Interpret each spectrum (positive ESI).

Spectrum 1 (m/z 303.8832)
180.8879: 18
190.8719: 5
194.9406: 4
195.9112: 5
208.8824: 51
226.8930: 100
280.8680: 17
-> Likely inorganic or metal-containing ion. Estimated probability 0.80.

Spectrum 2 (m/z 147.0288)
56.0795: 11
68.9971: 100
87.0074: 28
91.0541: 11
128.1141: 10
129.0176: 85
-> Likely Acetonedicarboxylic acid, O=C(O)CC(=O)CC(=O)O (C5H6O5, [M+H]+). Estimated probability 0.78.
Peak assignments: 129.0176 C5H5O4+ loss of H2O | 87.0074 C3H3O3+ loss of C2H4O2 | 68.9971 C3HO2+ loss of C2H6O3
Candidates for C5H6O5 [M+H]+, with the chance of each: 78% Acetonedicarboxylic acid, O=C(O)CC(=O)CC(=O)O | 22% none of these

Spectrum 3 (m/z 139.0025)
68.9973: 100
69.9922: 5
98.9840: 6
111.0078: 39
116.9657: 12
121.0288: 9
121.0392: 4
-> Losses from the precursor: CO to 111.0078. Fragments with one fitting formula: 111.0078 C5H3O3+.

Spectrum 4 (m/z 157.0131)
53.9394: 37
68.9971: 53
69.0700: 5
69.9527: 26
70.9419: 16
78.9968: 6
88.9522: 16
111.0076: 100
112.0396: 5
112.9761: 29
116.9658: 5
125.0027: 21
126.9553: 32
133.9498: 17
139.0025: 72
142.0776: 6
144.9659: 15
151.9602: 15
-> Likely formula C6H4O5 ([M+H]+, ion C6H5O5+).

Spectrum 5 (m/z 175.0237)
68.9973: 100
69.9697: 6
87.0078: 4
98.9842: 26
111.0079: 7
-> The ion is C6H7O6+. Estimated probability 0.95.
Peak assignments: 111.0079 C5H3O3+ loss of CH2O2 + H2O | 87.0078 C3H3O3+ loss of C3H4O3 | 68.9973 C3HO2+
Candidates, with the chance of each: 26% Citric acid, O=C(O)CC(O)(CC(=O)O)C(=O)O as [M+H-H2O]+ | 12% 3,4-dihydroxyhexa-2,4-dienedioic acid, O=C(O)C=C(O)C(O)=CC(=O)O as [M+H]+ | 8% Aconitic acid, O=C(O)C=C(CC(=O)O)C(=O)O as [M+H]+ | 5% 2,4-dioxohexanedioic acid, O=C(O)CC(=O)CC(=O)C(=O)O as [M+H]+ (in silico) | 49% none of these

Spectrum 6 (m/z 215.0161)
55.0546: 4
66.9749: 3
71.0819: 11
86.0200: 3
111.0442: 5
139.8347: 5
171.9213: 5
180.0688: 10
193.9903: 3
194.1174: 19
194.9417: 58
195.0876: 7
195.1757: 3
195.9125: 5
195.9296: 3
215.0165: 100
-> No annotation.

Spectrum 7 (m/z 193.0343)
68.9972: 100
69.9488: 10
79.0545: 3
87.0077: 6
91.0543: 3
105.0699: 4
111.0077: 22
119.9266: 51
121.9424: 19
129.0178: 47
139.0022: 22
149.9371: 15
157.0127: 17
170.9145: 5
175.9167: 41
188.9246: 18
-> Tentatively Citric acid, O=C(O)CC(O)(CC(=O)O)C(=O)O (C6H8O7, [M+H]+). Class: Carboxylic acids and derivatives. Estimated probability 0.56.
Peak assignments: 157.0127 C6H5O5+ loss of 2 H2O | 129.0178 C5H5O4+ loss of CH2O2 + H2O | 111.0077 C5H3O3+ loss of CH6O4 | 87.0077 C3H3O3+ | 68.9972 C3HO2+
Candidates for C6H8O7 [M+H]+, with the chance of each: 56% Citric acid, O=C(O)CC(O)(CC(=O)O)C(=O)O | 44% none of these

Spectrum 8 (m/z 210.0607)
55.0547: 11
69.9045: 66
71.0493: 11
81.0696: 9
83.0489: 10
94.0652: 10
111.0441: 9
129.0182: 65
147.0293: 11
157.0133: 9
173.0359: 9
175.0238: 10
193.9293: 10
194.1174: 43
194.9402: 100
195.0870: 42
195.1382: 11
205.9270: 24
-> Tentative composition C6H12NO7+. The call may need more than this one scan. Much of the strong signal is not assigned to this ion.

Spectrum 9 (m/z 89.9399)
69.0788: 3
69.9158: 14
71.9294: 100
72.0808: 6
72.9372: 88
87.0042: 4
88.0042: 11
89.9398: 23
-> Likely inorganic or metal-containing ion. Estimated probability 0.80.

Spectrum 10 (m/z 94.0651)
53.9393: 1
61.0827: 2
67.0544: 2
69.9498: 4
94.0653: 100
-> Tentative composition C6H8N+.

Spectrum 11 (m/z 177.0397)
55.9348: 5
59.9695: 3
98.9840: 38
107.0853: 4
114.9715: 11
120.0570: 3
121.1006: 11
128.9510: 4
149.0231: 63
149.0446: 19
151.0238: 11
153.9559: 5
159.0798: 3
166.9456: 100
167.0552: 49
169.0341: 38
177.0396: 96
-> Losses from the precursor: CO to 149.0446. Fragments with one fitting formula: 149.0446 C5H9O5+.

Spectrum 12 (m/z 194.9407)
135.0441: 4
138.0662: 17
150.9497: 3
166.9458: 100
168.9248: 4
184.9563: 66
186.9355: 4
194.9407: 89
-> Likely inorganic or metal-containing ion. Estimated probability 0.80.

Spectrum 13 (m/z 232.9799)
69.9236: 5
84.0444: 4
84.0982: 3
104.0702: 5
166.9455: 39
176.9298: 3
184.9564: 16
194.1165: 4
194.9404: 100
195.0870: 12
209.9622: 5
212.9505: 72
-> Likely inorganic or metal-containing ion. Estimated probability 0.80.

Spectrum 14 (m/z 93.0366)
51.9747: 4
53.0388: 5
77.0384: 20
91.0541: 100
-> No confident match or formula.

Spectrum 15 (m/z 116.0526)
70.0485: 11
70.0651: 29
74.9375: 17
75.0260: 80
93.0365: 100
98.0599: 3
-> Tentative composition C5H10NS+. The call may need more than this one scan.

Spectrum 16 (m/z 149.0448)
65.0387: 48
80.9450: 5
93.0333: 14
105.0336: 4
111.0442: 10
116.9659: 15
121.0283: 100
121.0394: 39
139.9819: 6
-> Fragments with one fitting formula: 111.0442 C6H7O2+.

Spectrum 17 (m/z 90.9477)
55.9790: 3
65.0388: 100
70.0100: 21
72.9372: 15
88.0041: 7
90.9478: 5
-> Losses from the precursor: H2O to 72.9372.

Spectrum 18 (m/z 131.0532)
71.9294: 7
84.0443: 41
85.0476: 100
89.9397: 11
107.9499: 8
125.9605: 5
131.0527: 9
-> Losses from the precursor: CH2O2 to 85.0476.

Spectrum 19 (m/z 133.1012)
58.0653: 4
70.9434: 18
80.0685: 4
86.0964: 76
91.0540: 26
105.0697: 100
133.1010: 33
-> Losses from the precursor: C2H4 to 105.0697, C3H6 to 91.0540. Fragments with one fitting formula: 105.0697 C8H9+, 91.0540 C7H7+. Commonly read as 91.0540 (benzyl or tropylium), though other structures fit.

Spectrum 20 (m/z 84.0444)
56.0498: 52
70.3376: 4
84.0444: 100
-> The ion is C4H6NO+. Estimated probability 0.98.
Peak assignments: 84.0444 precursor | 56.0498 C3H6N+ loss of CO

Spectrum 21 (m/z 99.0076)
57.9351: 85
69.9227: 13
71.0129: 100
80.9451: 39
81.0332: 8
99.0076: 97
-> Tentative composition C4H3O3+.

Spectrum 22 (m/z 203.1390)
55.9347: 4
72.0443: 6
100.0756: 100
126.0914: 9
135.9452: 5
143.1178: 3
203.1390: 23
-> Tentatively N-Acetylisoputreanine, CC(=O)NCCCNCCCC(=O)O (C9H18N2O3, [M+H]+). Class: Carboxylic acids and derivatives. Estimated probability 0.66.
Peak assignments: 203.1390 precursor | 126.0914 C7H12NO+ loss of C2H7NO2 | 100.0756 C5H10NO+ | 72.0443 C3H6NO+
Candidates for C9H18N2O3 [M+H]+, with the chance of each: 66% N-Acetylisoputreanine, CC(=O)NCCCNCCCC(=O)O | 34% none of these

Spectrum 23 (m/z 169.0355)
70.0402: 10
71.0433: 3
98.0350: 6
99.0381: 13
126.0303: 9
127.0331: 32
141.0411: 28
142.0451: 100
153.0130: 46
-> The ion is C5H5N4O3+. Much of the strong signal is not assigned to this ion.

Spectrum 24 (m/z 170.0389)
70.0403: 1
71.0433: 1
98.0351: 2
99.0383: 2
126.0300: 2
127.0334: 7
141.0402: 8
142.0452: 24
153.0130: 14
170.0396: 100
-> Losses from the precursor: NH3 to 153.0130, CO to 142.0452, HNCO to 127.0334. Fragments with one fitting formula: 98.0351 C3H4N3O+.

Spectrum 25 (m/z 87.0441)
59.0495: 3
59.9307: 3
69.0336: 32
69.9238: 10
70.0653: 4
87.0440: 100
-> Losses from the precursor: H2O to 69.0336. Fragments with one fitting formula: 69.0336 C4H5O+, 59.0495 C3H7O+.
